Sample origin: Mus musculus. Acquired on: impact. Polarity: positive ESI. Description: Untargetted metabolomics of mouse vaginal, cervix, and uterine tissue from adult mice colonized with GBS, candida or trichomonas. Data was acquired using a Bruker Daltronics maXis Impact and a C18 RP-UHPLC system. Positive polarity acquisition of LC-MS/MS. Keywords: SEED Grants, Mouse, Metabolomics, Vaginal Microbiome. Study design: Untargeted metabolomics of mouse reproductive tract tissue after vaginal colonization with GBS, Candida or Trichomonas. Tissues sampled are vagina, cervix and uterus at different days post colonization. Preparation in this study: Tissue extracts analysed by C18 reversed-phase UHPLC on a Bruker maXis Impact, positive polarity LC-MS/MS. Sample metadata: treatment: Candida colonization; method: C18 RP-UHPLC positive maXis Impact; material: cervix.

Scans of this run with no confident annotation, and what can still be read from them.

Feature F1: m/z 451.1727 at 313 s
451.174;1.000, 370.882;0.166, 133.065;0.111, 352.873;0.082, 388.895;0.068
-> Composition C24H28NaO7+; not identified further. This ion alone may not settle the call.

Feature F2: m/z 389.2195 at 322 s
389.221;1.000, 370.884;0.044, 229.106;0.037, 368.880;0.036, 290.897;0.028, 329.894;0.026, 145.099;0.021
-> Tentative composition C23H30N2NaO2+. A better scan would help confirm this.

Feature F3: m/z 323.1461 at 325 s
209.151;1.000 C11H22NaO2+, 323.147;0.286 C15H24NaO6+ precursor, 210.153;0.164, 299.902;0.126, 321.275;0.071, 251.125;0.067 C12H20NaO4+ (loss of C3H4O2), 300.924;0.061, 290.907;0.056
-> Tentative composition C15H24NaO6+. A better scan would help confirm this.

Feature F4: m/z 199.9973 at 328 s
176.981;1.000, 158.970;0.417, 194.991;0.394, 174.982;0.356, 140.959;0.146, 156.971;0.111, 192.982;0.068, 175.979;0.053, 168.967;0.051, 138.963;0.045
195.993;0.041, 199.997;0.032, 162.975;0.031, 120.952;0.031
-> Reads as inorganic or metal-containing ion.

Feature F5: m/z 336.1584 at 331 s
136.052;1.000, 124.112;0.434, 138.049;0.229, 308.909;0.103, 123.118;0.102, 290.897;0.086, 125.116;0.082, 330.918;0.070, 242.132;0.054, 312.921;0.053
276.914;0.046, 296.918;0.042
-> Formula candidates: C14H27NO6P+ 0.13. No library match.

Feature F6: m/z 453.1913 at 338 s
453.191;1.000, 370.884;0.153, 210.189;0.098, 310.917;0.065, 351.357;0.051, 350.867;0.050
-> Tentative composition C24H30NaO7+. A better scan would help confirm this.

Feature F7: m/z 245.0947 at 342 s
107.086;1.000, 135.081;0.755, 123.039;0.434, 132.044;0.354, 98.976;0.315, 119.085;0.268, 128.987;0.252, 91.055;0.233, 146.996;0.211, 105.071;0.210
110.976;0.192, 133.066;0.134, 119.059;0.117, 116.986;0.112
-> No confident formula. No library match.

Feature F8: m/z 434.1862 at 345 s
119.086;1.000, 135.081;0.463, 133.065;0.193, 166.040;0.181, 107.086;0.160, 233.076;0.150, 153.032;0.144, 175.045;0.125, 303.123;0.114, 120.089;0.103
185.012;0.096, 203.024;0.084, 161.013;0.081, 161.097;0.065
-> No confident formula. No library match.
